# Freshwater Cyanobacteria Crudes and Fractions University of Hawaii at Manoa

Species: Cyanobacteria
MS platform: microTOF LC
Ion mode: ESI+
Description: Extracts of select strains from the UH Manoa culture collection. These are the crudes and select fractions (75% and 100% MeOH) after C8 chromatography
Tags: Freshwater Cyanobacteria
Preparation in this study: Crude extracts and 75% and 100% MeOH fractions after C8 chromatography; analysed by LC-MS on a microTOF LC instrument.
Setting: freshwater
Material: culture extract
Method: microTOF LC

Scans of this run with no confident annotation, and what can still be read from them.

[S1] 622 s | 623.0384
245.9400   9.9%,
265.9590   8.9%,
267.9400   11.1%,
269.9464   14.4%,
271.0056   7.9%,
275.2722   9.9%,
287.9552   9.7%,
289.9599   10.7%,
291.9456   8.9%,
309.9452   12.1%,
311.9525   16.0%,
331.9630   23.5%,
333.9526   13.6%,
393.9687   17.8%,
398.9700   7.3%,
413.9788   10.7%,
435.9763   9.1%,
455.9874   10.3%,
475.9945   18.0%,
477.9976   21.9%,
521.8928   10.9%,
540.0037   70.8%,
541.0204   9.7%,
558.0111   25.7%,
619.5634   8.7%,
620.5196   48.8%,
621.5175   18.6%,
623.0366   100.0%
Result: Likely inorganic or metal-containing ion.

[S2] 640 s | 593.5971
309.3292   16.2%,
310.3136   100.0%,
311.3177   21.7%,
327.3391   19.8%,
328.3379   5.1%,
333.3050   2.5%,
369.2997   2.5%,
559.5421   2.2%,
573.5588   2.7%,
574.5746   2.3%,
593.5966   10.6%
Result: The ion is C38H77N2O2+. Much of the strong signal is not assigned to this ion.

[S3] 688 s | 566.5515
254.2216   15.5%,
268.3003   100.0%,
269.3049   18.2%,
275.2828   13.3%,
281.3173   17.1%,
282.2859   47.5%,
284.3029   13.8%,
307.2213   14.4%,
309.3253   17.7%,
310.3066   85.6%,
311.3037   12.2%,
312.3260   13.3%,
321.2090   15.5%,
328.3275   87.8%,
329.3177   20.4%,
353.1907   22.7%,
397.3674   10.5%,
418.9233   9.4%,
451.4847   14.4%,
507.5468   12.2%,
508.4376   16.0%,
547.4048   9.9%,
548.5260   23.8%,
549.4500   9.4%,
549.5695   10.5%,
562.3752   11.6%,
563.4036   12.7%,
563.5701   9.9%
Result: Best ion formula, uncertain: C36H72NO3+. Much of the strong signal is not assigned to this ion.

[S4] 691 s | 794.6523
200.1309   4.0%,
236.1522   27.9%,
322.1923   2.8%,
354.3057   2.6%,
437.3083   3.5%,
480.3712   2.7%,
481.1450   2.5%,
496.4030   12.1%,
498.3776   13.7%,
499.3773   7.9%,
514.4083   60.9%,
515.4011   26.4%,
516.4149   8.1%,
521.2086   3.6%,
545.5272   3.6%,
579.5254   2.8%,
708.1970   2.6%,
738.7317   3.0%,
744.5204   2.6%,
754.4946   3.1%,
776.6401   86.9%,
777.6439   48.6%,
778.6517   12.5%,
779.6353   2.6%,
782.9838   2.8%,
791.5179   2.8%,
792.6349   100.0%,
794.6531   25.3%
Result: Best ion formula, uncertain: C47H88NO8+.

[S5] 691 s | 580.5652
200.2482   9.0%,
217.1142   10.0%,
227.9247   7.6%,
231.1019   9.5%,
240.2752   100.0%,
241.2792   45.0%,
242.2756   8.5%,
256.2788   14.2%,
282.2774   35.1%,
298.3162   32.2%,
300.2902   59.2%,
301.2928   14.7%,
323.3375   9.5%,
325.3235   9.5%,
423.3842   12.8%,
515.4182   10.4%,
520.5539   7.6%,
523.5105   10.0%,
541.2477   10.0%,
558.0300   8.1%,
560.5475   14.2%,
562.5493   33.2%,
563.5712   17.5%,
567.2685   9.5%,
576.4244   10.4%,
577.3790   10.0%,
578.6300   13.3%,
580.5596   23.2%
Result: Best ion formula, uncertain: C37H74NO3+. Much of the strong signal is not assigned to this ion.

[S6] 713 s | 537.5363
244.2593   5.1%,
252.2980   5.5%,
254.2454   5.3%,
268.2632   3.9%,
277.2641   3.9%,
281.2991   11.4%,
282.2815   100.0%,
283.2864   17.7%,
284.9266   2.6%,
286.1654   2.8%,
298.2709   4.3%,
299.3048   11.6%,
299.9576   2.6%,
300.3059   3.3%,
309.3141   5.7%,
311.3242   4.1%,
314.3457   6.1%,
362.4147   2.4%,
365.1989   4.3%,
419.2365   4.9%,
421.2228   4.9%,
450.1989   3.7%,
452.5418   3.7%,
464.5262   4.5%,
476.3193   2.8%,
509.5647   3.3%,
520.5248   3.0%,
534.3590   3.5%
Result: Best ion formula, uncertain: C34H69N2O2+.

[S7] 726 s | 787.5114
176.9986   2.7%,
195.0045   38.9% [C5H8O6P+],
251.2409   5.9%,
279.2312   4.3% [C18H31O2+],
313.2843   6.0%,
359.2493   4.3%,
415.2273   3.6%,
439.2242   2.6%,
489.2564   4.4%,
575.5000   15.0%,
576.5048   2.9%,
577.5186   3.5%,
591.4976   4.6% [C37H67O5+],
597.4843   16.3% [C32H70O7P+],
598.4920   6.0%,
613.4816   100.0%,
614.4854   30.5%,
615.4997   43.4% [C39H67O5+],
616.5011   16.6%,
617.5002   3.6%,
631.4778   10.2%,
632.4925   3.7%,
769.5063   37.6%,
770.5051   26.2%,
771.5099   3.6%,
785.5009   45.9%,
785.6939   3.0%,
787.5187   26.0% [C42H76O11P+ (precursor)]
Result: Best ion formula, uncertain: C42H76O11P+.

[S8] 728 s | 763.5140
183.1428   4.5%,
239.2345   3.0%,
251.2436   4.7%,
252.2460   7.1%,
257.2492   4.4%,
262.2316   3.0%,
279.2320   23.8% [C18H31O2+],
280.2440   3.9%,
297.2444   4.1%,
298.2124   3.5%,
313.2750   9.0%,
353.2703   4.7%,
354.2847   3.3%,
385.0623   3.0%,
442.1203   3.4%,
477.8230   3.8%,
556.1193   3.1%,
591.4994   100.0% [C37H67O5+],
592.5022   35.8%,
592.8470   3.4%,
593.5044   8.1%,
653.7466   3.5%,
668.9097   3.2%,
685.1473   3.5%,
737.6926   4.3%,
753.9747   3.6%,
755.7208   3.3%,
760.9167   3.8%
Result: Best ion formula, uncertain: C40H76O11P+.

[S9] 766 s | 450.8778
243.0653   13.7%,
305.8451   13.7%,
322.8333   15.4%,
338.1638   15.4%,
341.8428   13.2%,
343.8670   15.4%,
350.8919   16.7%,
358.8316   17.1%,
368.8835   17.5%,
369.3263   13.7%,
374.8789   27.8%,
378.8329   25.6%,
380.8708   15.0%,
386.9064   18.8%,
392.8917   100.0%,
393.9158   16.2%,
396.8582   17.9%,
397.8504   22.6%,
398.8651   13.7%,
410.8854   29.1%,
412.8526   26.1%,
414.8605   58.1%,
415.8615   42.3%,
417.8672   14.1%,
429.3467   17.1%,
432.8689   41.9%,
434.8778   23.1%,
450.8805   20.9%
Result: Likely inorganic or metal-containing ion.

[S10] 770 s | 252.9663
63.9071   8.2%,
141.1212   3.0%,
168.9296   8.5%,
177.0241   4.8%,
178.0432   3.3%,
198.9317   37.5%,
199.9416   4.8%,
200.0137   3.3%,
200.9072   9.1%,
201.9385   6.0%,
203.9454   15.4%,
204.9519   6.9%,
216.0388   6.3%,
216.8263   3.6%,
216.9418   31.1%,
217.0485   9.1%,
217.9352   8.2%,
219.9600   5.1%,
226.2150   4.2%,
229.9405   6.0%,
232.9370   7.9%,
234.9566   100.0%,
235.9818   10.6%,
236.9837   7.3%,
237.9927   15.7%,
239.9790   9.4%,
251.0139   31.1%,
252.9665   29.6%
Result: Likely inorganic or metal-containing ion.

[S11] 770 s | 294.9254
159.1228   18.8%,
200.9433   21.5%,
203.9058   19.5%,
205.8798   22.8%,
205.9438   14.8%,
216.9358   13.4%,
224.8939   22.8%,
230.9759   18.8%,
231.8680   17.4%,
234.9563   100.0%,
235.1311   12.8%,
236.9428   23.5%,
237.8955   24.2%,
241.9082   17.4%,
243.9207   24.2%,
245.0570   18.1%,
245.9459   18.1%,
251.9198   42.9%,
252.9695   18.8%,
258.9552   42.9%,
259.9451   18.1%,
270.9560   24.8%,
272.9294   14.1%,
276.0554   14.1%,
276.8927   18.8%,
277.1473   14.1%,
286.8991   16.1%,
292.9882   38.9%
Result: Likely inorganic or metal-containing ion.

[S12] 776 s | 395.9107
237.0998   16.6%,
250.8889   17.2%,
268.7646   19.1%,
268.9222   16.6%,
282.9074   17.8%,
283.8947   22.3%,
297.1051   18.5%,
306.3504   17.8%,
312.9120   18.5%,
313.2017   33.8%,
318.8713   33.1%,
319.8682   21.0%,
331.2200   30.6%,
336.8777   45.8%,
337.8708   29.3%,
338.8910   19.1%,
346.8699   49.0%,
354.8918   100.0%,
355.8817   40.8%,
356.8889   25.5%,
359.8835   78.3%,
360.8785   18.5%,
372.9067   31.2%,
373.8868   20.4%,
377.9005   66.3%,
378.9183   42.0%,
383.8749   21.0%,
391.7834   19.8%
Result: Likely inorganic or metal-containing ion.

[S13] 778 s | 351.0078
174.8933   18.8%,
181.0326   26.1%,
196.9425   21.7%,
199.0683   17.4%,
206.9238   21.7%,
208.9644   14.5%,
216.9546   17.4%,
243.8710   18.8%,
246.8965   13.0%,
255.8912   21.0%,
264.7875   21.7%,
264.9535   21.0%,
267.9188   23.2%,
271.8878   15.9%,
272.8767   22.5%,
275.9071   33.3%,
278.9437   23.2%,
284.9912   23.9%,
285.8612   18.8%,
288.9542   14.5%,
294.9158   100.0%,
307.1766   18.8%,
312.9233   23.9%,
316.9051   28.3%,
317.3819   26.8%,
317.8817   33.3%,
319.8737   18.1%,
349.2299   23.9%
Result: Likely inorganic or metal-containing ion.

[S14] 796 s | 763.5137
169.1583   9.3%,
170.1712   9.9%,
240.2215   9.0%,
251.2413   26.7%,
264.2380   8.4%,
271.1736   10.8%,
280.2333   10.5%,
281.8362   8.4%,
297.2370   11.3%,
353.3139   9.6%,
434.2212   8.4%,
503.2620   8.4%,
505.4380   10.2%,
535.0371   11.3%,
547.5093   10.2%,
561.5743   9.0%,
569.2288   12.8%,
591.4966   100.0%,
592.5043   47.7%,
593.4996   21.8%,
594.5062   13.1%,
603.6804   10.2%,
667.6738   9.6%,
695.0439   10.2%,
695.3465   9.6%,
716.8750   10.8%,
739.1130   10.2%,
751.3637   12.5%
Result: Best ion formula, uncertain: C40H76O11P+.

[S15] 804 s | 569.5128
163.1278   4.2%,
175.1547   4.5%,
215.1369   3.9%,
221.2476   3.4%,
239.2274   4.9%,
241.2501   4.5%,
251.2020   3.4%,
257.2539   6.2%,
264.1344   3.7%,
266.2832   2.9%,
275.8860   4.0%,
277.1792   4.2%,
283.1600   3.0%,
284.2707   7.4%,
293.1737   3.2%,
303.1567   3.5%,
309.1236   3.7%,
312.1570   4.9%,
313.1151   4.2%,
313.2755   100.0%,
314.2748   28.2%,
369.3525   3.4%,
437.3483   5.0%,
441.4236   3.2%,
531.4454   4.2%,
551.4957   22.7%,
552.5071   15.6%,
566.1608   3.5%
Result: The ion is C35H69O5+.
